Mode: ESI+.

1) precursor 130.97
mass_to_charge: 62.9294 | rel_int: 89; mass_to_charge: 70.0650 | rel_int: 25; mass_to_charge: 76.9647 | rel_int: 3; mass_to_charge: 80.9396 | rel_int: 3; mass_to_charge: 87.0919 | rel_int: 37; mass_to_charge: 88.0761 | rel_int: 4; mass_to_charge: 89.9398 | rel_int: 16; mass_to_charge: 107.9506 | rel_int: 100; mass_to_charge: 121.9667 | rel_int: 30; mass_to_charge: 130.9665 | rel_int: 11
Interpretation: Likely inorganic or metal-containing ion. Confidence 0.80. RT = 9.4 min

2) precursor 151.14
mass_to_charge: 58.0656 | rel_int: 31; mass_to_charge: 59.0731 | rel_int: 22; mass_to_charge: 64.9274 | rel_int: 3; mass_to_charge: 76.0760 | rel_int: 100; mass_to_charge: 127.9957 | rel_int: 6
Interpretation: Possibly a dimer of the ion at 76.0760. RT = 9.4 min

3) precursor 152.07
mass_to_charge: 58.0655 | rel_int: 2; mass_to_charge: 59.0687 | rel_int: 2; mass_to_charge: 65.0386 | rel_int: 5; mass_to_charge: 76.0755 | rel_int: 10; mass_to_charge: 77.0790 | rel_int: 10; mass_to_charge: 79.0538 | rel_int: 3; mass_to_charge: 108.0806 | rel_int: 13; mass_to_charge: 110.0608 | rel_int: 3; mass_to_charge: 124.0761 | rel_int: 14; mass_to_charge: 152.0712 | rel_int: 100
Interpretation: Low-mass fragments fit 124.0761 C7H10NO+, 108.0806 C7H10N+, 79.0538 C6H7+, 76.0755 C3H10NO+, 65.0386 C5H5+, 58.0655 C3H8N+. RT = 9.4 min

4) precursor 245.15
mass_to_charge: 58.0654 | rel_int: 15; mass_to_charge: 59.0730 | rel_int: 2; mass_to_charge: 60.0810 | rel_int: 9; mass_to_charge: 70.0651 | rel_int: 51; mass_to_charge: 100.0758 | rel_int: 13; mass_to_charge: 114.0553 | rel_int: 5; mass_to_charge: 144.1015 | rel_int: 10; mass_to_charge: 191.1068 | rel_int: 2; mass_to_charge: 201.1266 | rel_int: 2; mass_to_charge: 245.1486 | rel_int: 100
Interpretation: Low-mass fragments fit 114.0553 C5H8NO2+, 100.0758 C5H10NO+, 70.0651 C4H8N+, 60.0810 C3H10N+, 58.0654 C3H8N+. RT = 9.3 min

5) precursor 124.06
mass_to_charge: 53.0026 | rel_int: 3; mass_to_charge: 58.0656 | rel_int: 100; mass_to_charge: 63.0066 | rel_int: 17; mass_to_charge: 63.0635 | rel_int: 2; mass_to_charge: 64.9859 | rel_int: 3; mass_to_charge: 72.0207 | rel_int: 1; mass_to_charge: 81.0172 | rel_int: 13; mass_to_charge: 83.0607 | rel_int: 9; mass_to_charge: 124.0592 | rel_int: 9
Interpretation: Low-mass fragments fit 58.0656 C3H8N+. RT = 9.4 min

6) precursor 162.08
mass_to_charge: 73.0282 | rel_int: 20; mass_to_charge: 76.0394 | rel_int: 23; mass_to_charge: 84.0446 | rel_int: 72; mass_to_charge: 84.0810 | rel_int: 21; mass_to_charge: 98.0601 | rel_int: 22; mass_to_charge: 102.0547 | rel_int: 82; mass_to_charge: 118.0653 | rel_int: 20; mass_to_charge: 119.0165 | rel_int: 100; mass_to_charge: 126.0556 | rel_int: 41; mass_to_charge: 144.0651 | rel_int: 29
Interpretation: Low-mass fragments fit 118.0653 C8H8N+, 84.0810 C5H10N+. RT = 9.4 min

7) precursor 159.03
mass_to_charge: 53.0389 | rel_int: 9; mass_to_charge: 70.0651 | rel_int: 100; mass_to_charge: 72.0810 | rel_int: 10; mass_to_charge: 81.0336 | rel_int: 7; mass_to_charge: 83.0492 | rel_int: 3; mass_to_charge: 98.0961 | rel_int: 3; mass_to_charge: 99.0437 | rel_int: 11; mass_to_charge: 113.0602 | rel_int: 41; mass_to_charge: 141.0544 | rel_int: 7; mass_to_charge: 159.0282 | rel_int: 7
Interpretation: Low-mass fragments fit 99.0437 C5H7O2+, 81.0336 C5H5O+, 70.0651 C4H8N+, 53.0389 C4H5+. RT = 9.4 min

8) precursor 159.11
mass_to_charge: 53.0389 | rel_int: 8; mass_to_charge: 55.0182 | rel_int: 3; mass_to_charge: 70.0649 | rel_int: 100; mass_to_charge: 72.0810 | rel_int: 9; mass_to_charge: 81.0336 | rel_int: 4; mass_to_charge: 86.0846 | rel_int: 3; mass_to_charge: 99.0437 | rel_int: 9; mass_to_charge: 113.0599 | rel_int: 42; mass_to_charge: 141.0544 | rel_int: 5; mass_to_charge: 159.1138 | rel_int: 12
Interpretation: Unknown. RT = 9.4 min

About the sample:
Sample origin: Homo sapiens
Mass spectrometer: Q Exactive
This injection: method: pHILIC, Q Exactive, positive mode MS/MS; material: urine; clinical group: resistant hypertension patients; extract: chloroform/methanol/water (1:3:1); smoking: NonSmoker
Dataset: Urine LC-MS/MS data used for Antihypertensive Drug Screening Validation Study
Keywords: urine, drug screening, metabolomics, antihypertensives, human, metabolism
